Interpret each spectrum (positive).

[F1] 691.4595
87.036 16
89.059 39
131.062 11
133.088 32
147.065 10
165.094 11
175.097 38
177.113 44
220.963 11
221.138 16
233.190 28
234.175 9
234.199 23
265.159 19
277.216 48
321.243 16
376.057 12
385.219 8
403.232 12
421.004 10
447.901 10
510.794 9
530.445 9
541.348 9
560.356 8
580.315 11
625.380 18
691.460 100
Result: Best ion formula, uncertain: C36H67O12+. tR 425 s.

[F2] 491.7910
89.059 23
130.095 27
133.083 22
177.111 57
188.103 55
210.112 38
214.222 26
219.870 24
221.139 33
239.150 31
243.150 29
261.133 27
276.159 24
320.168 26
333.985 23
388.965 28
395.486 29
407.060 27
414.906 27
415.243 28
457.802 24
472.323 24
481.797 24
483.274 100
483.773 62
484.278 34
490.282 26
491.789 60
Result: Losses from the precursor: H2S to 457.802. Small ions: 89.059 C4H9O2+. Possible markers: 89.059 (polyethylene glycol unit). tR 198 s.

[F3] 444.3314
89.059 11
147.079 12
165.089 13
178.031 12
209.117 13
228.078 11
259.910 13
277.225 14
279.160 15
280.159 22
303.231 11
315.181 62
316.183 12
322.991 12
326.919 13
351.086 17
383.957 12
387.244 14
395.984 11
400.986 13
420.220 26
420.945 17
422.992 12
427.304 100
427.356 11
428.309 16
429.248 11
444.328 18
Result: Candidate ion formulas, none certain: C24H46NO6+, score 0.37. Losses from the precursor: NH3 to 427.304. Small ions: 89.059 C4H9O2+. tR 335 s.

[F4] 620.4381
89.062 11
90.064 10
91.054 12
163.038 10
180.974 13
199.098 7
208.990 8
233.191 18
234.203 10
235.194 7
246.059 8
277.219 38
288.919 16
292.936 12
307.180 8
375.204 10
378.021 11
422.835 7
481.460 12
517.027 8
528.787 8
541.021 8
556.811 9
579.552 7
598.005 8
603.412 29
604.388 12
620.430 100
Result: Best ion formula, uncertain: C32H62NO10+. tR 291 s.

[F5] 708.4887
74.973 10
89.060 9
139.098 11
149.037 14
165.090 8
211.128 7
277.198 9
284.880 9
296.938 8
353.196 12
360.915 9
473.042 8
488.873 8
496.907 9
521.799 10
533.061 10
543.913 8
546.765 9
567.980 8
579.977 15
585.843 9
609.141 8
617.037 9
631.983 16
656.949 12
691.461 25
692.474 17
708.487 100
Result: Losses from the precursor: NH3 to 691.461. Small ions: 89.060 C4H9O2+. Possible markers: 89.060 (polyethylene glycol unit). tR 312 s.

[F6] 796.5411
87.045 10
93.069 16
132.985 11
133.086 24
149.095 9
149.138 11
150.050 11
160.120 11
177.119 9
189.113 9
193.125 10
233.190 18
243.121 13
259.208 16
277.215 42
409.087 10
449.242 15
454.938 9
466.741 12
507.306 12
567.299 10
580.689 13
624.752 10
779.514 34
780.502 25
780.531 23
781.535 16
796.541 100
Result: Losses from the precursor: NH3 to 779.514. Small ions: 149.138 C5H17N4O+, 87.045 C4H7O2+. tR 383 s.

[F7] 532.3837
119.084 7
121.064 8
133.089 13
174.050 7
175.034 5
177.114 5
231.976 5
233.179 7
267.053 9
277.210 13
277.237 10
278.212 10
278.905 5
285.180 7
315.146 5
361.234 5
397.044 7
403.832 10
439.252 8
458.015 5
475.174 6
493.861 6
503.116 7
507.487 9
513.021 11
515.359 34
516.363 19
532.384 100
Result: Losses from the precursor: NH3 to 515.359. tR 326 s.

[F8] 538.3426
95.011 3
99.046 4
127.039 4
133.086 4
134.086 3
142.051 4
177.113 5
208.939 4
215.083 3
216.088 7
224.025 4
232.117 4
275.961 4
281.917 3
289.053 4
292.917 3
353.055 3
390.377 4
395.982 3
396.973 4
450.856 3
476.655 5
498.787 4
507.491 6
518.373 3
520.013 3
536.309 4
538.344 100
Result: Best ion formula, uncertain: C22H52NO13+. Another ion of the same compound would help confirm this. tR 416 s.

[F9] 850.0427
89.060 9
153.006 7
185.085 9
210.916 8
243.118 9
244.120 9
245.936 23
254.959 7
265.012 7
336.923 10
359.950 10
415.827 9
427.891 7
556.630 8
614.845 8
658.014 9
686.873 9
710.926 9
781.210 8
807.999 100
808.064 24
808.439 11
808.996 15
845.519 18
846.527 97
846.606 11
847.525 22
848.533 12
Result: Losses from the precursor: C3H6 to 807.999. Small ions: 89.060 C4H9O2+. tR 513 s.

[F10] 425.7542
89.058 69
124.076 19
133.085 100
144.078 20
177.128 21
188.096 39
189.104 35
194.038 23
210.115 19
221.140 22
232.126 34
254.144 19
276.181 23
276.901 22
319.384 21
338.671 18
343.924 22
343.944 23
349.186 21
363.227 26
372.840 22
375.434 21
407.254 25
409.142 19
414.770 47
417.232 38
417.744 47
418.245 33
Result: Small ions: 124.076 C7H10NO+, 89.058 C4H9O2+. Possible markers: 89.058 (polyethylene glycol unit). tR 183 s.

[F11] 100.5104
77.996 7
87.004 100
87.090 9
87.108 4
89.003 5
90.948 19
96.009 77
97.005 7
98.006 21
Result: No annotation. tR 900 s.

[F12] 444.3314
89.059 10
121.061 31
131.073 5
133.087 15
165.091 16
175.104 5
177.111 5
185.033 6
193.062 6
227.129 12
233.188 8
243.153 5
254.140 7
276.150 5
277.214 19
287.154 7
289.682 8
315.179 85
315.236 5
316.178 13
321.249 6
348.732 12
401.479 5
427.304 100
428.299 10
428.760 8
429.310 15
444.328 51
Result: [M+NH4]+ of C24H42O6, probably CC(C)(C)CC(C)(C)c1ccc(OCCOCCOCCOCCOCCO)cc1. This scan alone may not settle the call. Estimated probability 0.70. tR 432 s.
Ranked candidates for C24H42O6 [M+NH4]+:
0.70 CC(C)(C)CC(C)(C)c1ccc(OCCOCCOCCOCCOCCO)cc1
0.05 CCCCCC(C)(C)c1ccc(OCCOCCOCCOCCOCCO)cc1
0.25 something else
Assigned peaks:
315.179: C16H27O6+ from *c1ccc(OCCOCCOCCOCCOCCO)cc1
427.304: C24H43O6+ (NH3 lost)
428.299: C23H42NO6+ (CH4 lost)
444.328: C24H46NO6+ (precursor)

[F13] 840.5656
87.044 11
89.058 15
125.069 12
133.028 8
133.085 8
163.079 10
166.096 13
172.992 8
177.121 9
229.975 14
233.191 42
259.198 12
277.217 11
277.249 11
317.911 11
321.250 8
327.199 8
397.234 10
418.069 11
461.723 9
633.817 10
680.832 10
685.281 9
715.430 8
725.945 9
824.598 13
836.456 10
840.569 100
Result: Best ion formula, uncertain: C42H82NO15+. This spectrum alone may not be enough to confirm it. tR 372 s.

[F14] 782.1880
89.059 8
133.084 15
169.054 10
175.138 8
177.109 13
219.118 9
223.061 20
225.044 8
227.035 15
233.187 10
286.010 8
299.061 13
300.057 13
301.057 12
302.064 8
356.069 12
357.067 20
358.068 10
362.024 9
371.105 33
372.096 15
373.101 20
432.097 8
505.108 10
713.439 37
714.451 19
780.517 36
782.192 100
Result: Small ions: 89.059 C4H9O2+. Possible markers: 89.059 (polyethylene glycol unit). tR 763 s.

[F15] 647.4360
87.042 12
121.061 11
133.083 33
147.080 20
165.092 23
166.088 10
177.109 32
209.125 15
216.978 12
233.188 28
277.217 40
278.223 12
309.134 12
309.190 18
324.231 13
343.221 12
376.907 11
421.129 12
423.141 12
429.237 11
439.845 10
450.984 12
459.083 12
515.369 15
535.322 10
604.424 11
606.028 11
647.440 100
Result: Best ion formula, uncertain: C34H63O11+. tR 424 s.

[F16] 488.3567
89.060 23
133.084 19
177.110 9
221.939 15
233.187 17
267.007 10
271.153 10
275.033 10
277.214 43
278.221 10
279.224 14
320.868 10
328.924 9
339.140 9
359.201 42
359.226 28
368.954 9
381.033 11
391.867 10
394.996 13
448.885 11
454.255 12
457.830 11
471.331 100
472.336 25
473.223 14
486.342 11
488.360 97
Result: Best ion formula, uncertain: C26H50NO7+. This spectrum alone may not be enough to confirm it. tR 342 s.

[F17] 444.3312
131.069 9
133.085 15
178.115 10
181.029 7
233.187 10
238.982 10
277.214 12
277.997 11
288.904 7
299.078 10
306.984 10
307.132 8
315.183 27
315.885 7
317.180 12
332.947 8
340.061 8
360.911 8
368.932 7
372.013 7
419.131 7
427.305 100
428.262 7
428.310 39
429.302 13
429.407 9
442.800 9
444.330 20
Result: Candidate ion formulas, none certain: C24H46NO6+, score 0.44. Losses from the precursor: NH3 to 427.305. tR 369 s.

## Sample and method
Mass spectrometer: maXis 4G
Run type: blank
Data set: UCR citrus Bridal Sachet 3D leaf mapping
Keywords: citrus, orange, HLB, greening, leaf
